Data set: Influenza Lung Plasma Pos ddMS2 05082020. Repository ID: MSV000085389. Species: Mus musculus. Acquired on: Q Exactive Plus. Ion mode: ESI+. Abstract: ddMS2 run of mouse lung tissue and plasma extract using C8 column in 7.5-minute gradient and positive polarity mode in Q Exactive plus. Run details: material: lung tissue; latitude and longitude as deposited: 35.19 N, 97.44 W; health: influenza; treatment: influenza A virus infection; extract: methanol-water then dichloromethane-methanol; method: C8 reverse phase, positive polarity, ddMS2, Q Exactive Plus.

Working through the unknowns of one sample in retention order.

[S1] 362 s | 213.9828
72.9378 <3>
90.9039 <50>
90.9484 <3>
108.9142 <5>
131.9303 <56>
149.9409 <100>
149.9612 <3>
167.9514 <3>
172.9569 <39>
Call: Reads as inorganic or metal-containing ion.

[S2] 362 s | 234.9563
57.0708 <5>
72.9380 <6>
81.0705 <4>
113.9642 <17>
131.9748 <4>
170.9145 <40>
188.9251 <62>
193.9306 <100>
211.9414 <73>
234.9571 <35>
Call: Reads as inorganic or metal-containing ion.

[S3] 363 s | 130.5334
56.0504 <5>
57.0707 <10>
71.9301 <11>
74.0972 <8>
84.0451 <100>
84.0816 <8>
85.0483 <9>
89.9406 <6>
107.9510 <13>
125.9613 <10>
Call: Reads as inorganic or metal-containing ion. This scan alone may not settle the call.

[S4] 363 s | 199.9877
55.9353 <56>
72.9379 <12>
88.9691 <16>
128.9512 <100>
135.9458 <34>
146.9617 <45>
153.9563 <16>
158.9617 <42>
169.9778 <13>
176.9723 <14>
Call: Reads as inorganic or metal-containing ion.

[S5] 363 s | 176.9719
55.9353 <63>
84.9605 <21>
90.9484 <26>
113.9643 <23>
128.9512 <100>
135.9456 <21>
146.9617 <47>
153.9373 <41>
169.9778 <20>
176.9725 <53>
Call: Reads as inorganic or metal-containing ion.

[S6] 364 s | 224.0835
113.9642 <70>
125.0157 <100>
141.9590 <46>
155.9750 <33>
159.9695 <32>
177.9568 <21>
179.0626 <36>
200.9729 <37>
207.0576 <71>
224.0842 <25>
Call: Neutral losses: NH3 to 207.0576, CH3NO to 179.0626. Fragment formulas: 207.0576 C12H12ClO+, 179.0626 C11H12Cl+, 125.0157 C7H6Cl+. The ion is C12H15ClNO+. Some main peaks are unassigned, so the spectrum may be mixed.

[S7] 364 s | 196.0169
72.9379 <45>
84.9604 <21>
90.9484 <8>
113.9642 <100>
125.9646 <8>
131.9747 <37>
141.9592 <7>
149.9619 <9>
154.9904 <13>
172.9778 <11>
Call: Reads as inorganic or metal-containing ion.

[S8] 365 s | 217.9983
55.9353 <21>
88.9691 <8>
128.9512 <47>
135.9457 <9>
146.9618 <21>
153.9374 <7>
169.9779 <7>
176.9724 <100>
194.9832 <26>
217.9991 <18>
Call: Reads as inorganic or metal-containing ion.

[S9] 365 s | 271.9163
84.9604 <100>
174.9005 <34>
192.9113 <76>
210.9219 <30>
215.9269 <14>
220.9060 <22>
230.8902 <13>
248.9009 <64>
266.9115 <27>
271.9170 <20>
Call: Reads as inorganic or metal-containing ion.

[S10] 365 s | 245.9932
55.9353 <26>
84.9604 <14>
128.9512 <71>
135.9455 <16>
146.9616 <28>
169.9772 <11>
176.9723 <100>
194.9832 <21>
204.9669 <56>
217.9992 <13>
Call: Reads as inorganic or metal-containing ion.

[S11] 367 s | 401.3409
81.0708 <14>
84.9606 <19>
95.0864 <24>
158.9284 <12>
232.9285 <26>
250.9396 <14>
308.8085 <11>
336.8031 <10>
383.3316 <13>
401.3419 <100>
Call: Neutral losses: H2O to 383.3316. Peaks explained: 383.3316 C27H43O+, 95.0864 C7H11+, 81.0708 C6H9+. Best ion formula, uncertain: C27H45O2+.

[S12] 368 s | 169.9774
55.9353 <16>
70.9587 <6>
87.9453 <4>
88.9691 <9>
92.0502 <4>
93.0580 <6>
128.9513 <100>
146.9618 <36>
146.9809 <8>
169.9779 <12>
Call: Reads as inorganic or metal-containing ion.

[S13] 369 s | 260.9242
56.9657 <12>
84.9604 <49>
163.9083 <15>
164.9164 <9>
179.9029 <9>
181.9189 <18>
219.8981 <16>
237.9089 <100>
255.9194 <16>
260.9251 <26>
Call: Reads as inorganic or metal-containing ion.

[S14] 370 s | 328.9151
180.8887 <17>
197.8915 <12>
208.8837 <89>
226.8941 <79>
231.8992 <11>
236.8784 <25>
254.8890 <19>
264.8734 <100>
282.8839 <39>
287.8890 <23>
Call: Reads as inorganic or metal-containing ion.

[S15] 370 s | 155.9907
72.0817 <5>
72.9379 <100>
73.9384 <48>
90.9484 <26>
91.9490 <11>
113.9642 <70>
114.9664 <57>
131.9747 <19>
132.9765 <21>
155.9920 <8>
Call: Reads as inorganic or metal-containing ion.
